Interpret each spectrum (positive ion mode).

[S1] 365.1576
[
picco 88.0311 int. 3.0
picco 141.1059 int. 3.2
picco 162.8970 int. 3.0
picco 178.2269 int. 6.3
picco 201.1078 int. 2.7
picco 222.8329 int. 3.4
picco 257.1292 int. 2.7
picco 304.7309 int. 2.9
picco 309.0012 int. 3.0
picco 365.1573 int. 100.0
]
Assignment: The ion is C14H30KO8+. This ion alone may not settle the call. Energy setting: 20.

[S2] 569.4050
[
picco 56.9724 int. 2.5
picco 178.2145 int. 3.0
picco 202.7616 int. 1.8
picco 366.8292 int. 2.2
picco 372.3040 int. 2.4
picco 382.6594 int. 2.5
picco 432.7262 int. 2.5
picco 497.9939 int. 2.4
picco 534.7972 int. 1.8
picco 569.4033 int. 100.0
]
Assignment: Ion formula probably C30H58NaO8+. This ion alone may not settle the call. Energy setting: 25.

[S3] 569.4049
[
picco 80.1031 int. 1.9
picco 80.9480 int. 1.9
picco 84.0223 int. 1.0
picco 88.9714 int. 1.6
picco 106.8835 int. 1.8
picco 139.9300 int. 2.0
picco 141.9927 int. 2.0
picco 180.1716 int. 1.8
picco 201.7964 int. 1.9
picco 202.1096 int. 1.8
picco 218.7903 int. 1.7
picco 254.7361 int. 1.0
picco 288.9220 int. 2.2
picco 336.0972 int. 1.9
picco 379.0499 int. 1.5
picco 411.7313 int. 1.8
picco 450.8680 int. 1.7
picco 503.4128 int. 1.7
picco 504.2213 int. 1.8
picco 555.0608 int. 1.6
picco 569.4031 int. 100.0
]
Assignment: The ion is C30H58NaO8+. This ion alone may not settle the call. Energy setting: 25.

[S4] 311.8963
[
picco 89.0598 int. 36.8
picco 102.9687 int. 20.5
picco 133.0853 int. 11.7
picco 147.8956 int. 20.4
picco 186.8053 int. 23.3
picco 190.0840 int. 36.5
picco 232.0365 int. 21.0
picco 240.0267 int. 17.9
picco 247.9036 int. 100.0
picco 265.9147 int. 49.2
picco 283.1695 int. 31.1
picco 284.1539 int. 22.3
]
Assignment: Reads as inorganic or metal-containing ion. This scan alone may not settle the call. Energy setting: 20.

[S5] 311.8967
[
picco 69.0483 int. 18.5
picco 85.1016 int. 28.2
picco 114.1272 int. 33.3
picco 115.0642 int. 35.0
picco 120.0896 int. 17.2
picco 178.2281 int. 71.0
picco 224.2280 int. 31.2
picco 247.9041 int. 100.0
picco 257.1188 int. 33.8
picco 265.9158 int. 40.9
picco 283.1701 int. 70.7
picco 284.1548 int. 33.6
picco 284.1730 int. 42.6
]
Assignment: Reads as inorganic or metal-containing ion. This scan alone may not settle the call. Energy setting: 20.

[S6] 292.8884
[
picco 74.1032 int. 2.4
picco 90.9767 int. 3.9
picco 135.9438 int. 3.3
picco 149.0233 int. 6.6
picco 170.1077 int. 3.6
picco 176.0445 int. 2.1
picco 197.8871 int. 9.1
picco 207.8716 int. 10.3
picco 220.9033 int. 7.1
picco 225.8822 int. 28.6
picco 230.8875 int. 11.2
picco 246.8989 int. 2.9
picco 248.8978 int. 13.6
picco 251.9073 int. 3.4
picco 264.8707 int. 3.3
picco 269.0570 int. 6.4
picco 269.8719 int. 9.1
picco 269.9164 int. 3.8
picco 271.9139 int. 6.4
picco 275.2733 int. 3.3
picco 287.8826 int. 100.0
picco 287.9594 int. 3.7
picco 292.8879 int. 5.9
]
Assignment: Reads as inorganic or metal-containing ion. Energy setting: 20.

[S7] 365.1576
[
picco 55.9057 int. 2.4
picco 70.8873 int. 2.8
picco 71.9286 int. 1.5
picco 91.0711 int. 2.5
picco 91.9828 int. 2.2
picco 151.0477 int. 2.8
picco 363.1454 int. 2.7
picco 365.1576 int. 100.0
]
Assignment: The ion is C14H30KO8+. This ion alone may not settle the call. Energy setting: 20.

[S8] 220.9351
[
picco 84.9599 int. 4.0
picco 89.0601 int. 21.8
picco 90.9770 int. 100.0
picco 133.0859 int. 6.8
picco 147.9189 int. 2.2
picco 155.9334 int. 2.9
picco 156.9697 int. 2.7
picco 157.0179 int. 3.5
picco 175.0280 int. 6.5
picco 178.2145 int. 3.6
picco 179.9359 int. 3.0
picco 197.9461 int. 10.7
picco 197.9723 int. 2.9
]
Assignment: Reads as inorganic or metal-containing ion. Energy setting: 20.

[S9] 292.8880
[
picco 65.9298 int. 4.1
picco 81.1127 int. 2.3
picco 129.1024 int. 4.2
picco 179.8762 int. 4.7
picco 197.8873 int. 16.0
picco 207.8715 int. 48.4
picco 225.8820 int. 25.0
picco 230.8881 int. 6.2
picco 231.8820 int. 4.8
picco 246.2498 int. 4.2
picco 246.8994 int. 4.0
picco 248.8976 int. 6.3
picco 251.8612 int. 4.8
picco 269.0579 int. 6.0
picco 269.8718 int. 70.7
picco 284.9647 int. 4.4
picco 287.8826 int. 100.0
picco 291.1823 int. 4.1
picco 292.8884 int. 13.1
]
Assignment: Reads as inorganic or metal-containing ion. Energy setting: 20.

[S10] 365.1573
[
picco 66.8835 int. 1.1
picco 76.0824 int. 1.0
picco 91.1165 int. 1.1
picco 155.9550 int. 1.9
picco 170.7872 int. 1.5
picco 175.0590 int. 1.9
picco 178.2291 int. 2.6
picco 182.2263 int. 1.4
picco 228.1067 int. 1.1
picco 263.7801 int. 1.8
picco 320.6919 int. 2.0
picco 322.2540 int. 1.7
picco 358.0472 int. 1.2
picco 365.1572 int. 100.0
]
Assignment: The ion is C14H30KO8+. This ion alone may not settle the call. Energy setting: 20.

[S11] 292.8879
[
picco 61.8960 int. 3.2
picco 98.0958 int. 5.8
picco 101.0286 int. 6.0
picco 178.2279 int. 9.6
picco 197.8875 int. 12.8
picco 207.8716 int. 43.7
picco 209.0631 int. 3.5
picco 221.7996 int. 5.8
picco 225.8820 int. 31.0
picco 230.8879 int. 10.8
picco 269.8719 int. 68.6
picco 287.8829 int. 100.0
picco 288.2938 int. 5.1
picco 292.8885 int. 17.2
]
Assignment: Reads as inorganic or metal-containing ion. Energy setting: 20.

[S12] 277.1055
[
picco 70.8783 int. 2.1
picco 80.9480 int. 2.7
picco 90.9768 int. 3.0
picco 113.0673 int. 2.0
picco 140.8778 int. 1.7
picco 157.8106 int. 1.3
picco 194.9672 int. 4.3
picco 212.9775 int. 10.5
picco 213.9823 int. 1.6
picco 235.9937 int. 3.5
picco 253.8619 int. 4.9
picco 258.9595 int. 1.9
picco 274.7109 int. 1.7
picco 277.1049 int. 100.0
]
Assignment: Reads as inorganic or metal-containing ion. Energy setting: 20.

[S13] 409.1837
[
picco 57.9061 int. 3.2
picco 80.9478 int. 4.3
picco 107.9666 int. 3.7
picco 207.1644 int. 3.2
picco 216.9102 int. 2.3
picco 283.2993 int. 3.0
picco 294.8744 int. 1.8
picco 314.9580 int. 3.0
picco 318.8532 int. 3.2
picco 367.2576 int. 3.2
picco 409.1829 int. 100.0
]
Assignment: The ion is C16H34KO9+. This ion alone may not settle the call. Energy setting: 20.

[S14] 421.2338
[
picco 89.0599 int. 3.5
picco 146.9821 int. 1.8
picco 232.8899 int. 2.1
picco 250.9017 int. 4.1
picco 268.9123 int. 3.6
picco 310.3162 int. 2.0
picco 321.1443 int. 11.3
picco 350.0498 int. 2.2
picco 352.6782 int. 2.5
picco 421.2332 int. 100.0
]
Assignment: Tentatively Tri(butoxyethyl)phosphate, CCCCOCCOP(=O)(OCCOCCCC)OCCOCCCC (C18H39O7P, [M+Na]+). Energy setting: 20.
Peak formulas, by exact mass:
  89.0599 C4H9O2+
  146.9821 C2H5NaO4P+
  321.1443 C12H27NaO6P+
  421.2332 C18H39NaO7P+ (precursor)

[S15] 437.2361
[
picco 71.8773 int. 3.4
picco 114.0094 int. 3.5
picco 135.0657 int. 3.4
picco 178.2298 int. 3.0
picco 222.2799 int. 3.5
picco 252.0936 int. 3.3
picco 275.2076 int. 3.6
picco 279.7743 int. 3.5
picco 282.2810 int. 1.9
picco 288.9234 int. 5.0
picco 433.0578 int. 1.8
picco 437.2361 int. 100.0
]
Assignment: The ion is C18H38NaO10+. This ion alone may not settle the call. Energy setting: 20.

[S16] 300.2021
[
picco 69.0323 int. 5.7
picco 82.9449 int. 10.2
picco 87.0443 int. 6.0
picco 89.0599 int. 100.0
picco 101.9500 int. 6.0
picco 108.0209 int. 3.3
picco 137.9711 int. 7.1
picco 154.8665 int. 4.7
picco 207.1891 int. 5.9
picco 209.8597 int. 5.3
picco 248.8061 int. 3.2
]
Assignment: Tentatively Hexaethylene glycol, OCCOCCOCCOCCOCCOCCO (C12H26O7, [M+NH4]+). Energy setting: 60.
Peak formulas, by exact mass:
  87.0443 C4H7O2+
  89.0599 C4H9O2+
Chance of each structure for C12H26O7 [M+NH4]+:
  Hexaethylene glycol, OCCOCCOCCOCCOCCOCCO (62%)
  other (38%)

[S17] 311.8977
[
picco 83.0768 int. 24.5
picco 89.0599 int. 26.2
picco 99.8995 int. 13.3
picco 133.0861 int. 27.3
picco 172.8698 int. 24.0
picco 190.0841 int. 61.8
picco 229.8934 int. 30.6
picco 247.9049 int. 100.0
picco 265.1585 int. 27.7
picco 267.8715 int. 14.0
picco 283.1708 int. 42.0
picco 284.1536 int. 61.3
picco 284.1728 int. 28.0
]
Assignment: Reads as inorganic or metal-containing ion. This scan alone may not settle the call. Energy setting: 20.

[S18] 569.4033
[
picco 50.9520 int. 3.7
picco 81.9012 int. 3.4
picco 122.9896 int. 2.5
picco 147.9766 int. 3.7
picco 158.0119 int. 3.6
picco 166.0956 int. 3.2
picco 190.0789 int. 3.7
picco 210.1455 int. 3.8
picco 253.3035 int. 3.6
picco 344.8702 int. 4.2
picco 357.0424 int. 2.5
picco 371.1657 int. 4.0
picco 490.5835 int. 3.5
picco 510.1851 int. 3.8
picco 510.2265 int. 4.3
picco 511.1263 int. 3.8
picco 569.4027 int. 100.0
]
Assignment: The ion is C30H58NaO8+. This ion alone may not settle the call. Energy setting: 25.

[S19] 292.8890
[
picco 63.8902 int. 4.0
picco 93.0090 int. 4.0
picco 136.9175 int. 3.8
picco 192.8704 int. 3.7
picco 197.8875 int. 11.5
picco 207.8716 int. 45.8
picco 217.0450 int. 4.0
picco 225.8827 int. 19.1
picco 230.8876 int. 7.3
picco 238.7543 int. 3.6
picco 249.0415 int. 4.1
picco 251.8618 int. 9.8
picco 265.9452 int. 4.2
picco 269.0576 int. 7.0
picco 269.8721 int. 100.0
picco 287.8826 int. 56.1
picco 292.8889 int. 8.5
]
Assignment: Reads as inorganic or metal-containing ion. Energy setting: 20.

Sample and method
Organism listed for the study: Homo sapiens
Project: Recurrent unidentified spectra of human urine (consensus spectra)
